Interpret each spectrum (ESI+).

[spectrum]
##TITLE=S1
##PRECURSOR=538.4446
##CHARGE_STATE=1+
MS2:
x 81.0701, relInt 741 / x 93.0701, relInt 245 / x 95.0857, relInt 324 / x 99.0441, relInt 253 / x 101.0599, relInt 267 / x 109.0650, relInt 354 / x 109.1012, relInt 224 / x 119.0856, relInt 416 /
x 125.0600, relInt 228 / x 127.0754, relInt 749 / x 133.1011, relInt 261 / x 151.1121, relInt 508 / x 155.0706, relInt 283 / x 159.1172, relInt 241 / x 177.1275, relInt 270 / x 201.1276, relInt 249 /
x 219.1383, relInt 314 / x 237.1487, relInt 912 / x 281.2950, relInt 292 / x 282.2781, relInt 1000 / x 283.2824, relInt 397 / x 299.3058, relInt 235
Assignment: Tentative formulas, best first: C32H60NO5+ 0.24. Small ions: 159.1172 C12H15+, 155.0706 C8H11O3+, 151.1121 C10H15O+, 125.0600 C7H9O2+, 119.0856 C9H11+, 109.1012 C8H13+, 101.0599 C5H9O2+, 95.0857 C7H11+, 93.0701 C7H9+, 81.0701 C6H9+. Elutes at 6.9 min.

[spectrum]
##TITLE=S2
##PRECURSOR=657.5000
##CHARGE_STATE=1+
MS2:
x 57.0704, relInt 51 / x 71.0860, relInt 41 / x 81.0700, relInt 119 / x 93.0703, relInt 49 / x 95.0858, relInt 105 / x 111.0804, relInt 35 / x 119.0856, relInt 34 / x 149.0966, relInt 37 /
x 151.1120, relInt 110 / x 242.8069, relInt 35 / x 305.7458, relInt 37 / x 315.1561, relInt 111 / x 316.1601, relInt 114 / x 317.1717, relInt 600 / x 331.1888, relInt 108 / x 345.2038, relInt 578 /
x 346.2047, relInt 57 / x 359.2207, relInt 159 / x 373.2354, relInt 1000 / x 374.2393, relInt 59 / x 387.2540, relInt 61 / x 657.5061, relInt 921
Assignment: Small ions: 151.1120 C10H15O+, 95.0858 C7H11+, 81.0700 C6H9+, 57.0704 C4H9+. Elutes at 7.5 min.

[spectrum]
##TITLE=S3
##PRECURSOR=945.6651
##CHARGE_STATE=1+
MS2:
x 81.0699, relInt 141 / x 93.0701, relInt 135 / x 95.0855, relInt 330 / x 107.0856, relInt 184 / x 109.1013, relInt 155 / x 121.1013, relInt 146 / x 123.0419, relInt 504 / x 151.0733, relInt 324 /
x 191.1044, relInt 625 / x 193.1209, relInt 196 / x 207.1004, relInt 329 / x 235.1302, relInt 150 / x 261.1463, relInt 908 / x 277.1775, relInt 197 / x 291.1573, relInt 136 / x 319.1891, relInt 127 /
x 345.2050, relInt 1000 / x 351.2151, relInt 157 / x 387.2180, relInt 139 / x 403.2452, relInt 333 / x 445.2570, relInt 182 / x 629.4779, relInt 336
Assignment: Small ions: 109.1013 C8H13+, 107.0856 C8H11+, 95.0855 C7H11+, 93.0701 C7H9+, 81.0699 C6H9+. Elutes at 7.4 min.

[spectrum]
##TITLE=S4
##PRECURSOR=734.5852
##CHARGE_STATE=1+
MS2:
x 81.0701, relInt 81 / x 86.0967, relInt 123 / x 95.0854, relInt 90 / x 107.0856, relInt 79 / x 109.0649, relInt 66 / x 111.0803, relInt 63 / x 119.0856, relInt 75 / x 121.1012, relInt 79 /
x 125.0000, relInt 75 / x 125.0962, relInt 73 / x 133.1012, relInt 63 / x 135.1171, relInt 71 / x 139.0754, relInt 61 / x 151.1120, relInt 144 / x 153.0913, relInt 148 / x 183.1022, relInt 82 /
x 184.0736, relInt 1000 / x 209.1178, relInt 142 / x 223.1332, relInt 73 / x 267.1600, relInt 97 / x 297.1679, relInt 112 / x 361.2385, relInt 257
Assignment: Small ions: 151.1120 C10H15O+, 135.1171 C10H15+, 119.0856 C9H11+, 107.0856 C8H11+, 95.0854 C7H11+, 86.0967 C5H12N+, 81.0701 C6H9+. Elutes at 7.6 min.

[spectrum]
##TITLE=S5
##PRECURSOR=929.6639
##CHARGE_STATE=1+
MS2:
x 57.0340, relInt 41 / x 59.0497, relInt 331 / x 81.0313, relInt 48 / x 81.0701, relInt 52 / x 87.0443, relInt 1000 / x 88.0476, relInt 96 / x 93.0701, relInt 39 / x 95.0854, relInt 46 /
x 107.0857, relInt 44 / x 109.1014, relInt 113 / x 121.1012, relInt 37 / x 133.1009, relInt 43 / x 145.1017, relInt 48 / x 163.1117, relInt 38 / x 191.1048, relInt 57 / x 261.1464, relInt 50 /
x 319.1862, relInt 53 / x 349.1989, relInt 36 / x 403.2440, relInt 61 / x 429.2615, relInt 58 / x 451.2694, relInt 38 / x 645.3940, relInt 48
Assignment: Small ions: 109.1014 C8H13+, 87.0443 C4H7O2+, 81.0701 C6H9+, 59.0497 C3H7O+. Elutes at 7.5 min.

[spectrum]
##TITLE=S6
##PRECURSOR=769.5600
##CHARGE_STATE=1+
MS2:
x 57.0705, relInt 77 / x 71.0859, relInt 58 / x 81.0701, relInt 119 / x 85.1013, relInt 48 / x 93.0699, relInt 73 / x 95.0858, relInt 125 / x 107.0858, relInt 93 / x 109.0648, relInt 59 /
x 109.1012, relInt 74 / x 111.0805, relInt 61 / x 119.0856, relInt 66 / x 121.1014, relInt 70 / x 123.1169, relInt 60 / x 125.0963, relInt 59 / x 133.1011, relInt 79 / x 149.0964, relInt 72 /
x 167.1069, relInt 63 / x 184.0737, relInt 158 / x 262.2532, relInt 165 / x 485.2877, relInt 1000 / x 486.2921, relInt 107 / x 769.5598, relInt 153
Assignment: Small ions: 123.1169 C9H15+, 119.0856 C9H11+, 109.1012 C8H13+, 107.0858 C8H11+, 95.0858 C7H11+, 93.0699 C7H9+, 81.0701 C6H9+, 71.0859 C5H11+, 57.0705 C4H9+. Elutes at 7.6 min.

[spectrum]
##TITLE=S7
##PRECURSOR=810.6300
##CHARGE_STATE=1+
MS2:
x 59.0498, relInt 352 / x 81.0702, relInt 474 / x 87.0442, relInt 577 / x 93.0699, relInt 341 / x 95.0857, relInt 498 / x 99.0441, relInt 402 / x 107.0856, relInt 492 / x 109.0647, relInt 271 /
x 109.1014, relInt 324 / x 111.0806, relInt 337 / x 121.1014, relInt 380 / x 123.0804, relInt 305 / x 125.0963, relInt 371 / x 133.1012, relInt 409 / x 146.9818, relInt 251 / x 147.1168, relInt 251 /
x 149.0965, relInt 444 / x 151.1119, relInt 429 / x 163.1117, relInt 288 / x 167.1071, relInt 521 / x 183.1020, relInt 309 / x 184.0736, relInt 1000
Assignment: Small ions: 147.1168 C11H15+, 109.1014 C8H13+, 107.0856 C8H11+, 95.0857 C7H11+, 93.0699 C7H9+, 87.0442 C4H7O2+, 81.0702 C6H9+, 59.0498 C3H7O+. Elutes at 7.0 min.

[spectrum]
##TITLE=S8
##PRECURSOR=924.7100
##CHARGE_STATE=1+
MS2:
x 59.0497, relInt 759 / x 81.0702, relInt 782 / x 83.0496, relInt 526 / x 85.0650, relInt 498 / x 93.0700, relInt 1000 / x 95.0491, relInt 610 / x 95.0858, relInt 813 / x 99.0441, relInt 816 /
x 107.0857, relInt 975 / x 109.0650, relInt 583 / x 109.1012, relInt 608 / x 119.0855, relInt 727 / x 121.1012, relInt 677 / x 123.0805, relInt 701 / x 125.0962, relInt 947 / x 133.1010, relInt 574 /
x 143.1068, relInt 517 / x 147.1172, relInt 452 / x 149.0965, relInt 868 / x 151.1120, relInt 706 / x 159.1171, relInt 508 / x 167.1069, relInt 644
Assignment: Tentative composition C51H99NNaO11+. Another ion of the same compound would help confirm this. (p = 0.50). Elutes at 7.1 min.
Fragment ions: 167.1069 C10H15O2+ | 159.1171 C12H15+ | 151.1120 C10H15O+ | 147.1172 C11H15+ | 143.1068 C8H15O2+ | 119.0855 C9H11+ | 109.1012 C8H13+ | 109.0650 C7H9O+ | 107.0857 C8H11+ | 99.0441 C5H7O2+ | 95.0858 C7H11+ | 95.0491 C6H7O+ | 93.0700 C7H9+ | 85.0650 C5H9O+ | 83.0496 C5H7O+ | 81.0702 C6H9+ | 59.0497 C3H7O+

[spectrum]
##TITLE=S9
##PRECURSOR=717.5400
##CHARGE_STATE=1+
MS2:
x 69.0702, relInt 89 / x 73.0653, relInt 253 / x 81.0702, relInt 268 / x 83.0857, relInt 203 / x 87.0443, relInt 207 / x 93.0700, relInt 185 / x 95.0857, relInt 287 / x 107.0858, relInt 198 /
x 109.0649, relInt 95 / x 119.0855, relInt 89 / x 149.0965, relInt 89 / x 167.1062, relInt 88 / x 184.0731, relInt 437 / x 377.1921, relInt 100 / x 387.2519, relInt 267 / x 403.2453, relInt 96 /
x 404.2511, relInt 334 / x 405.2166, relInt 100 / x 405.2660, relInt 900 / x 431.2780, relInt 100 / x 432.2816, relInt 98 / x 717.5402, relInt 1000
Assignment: Small ions: 119.0855 C9H11+, 107.0858 C8H11+, 95.0857 C7H11+, 93.0700 C7H9+, 87.0443 C4H7O2+, 83.0857 C6H11+, 81.0702 C6H9+, 73.0653 C4H9O+, 69.0702 C5H9+. Elutes at 7.5 min.

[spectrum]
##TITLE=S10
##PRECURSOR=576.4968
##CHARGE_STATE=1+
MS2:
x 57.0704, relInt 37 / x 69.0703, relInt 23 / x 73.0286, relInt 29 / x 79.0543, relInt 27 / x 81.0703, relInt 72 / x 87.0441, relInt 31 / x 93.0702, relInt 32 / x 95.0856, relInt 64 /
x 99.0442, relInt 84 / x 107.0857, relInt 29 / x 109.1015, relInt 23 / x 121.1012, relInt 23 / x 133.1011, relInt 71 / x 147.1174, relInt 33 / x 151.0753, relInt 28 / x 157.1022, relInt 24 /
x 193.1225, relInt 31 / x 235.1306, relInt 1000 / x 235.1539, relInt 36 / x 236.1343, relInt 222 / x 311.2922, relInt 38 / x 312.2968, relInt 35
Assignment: Ion C34H67NNaO4+, likely [M+Na]+ of C34H67NO4; structure open. A better scan would help confirm this. (p = 0.79). Elutes at 7.7 min.
Fragment ions: 235.1306 C12H20NaO3+ | 99.0442 C5H7O2+ | 95.0856 C7H11+ | 81.0703 C6H9+

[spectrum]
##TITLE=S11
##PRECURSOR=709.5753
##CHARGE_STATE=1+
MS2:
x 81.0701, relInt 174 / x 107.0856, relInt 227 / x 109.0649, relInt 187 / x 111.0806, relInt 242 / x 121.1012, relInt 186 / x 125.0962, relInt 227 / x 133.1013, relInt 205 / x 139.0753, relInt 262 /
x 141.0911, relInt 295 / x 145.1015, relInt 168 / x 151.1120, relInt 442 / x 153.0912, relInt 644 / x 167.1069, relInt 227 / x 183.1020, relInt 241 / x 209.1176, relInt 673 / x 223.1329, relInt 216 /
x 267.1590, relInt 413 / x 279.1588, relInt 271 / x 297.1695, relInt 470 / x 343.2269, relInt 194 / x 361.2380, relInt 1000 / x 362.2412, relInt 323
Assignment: Tentative formulas, best first: C46H77O5+ 0.53. The first would be C46H76O5 as [M+H]+. Assuming C46H77O5+: fragments: 361.2380 C22H33O4+, 343.2269 C22H31O3+, 297.1695 C16H25O5+, 279.1588 C16H23O4+, 267.1590 C15H23O4+, 223.1329 C13H19O3+, 209.1176 C12H17O3+, 183.1020 C10H15O3+, 167.1069 C10H15O2+, 151.1120 C10H15O+, 145.1015 C11H13+, 141.0911 C8H13O2+, 139.0753 C8H11O2+, 111.0806 C7H11O+, 109.0649 C7H9O+, 107.0856 C8H11+, 81.0701 C6H9+. Elutes at 7.6 min.

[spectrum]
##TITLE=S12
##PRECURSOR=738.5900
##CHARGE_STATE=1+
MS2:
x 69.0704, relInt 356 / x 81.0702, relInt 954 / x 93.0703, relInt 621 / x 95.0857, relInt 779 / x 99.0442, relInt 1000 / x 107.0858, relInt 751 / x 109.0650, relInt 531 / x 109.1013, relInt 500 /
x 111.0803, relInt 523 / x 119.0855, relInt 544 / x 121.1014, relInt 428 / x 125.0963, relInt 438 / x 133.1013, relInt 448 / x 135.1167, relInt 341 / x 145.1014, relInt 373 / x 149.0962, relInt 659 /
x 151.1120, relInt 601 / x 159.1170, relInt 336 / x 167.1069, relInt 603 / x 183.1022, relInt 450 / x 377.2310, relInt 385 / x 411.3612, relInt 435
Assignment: Tentative formulas, best first: C43H80NO8+ 0.41. Small ions: 159.1170 C12H15+, 145.1014 C11H13+, 135.1167 C10H15+, 119.0855 C9H11+, 109.1013 C8H13+, 107.0858 C8H11+, 95.0857 C7H11+, 93.0703 C7H9+, 81.0702 C6H9+, 69.0704 C5H9+. Elutes at 7.6 min.

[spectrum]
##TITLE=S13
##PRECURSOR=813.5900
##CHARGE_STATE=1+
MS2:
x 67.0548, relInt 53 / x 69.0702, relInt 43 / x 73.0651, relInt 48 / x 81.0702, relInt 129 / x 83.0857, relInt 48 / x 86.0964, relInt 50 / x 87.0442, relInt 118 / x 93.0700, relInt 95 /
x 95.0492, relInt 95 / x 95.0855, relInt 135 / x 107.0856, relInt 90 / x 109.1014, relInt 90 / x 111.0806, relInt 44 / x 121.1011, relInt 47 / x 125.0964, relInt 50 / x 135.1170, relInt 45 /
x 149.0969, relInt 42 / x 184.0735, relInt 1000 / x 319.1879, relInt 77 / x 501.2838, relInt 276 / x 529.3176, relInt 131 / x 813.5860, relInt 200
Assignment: Small ions: 109.1014 C8H13+, 107.0856 C8H11+, 95.0855 C7H11+, 93.0700 C7H9+, 87.0442 C4H7O2+, 86.0964 C5H12N+, 81.0702 C6H9+, 67.0548 C5H7+. Elutes at 7.2 min.

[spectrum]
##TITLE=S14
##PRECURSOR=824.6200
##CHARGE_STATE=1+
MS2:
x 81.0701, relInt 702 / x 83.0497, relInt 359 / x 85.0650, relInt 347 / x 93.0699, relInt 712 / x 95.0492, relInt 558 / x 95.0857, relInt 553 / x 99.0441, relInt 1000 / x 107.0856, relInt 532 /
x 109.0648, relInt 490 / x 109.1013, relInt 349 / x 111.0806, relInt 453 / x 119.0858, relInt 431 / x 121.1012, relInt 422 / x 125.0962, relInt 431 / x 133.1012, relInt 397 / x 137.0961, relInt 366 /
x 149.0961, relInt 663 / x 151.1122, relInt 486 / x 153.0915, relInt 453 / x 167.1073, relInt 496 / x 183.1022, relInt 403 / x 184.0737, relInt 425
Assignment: Small ions: 151.1122 C10H15O+, 119.0858 C9H11+, 109.1013 C8H13+, 107.0856 C8H11+, 95.0857 C7H11+, 93.0699 C7H9+, 83.0497 C5H7O+, 81.0701 C6H9+. Elutes at 6.9 min.

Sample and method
Sample origin: Homo sapiens
Acquired on: Q Exactive
Study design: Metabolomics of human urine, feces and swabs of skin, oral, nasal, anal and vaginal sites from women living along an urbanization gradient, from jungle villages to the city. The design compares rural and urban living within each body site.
Material: oral cavity
Clinical group: healthy
Extract: ethanol-water (9:1)
Method: C18 positive ESI, Q Exactive
Dataset: Amerindians UrbanizationGradient
Accession: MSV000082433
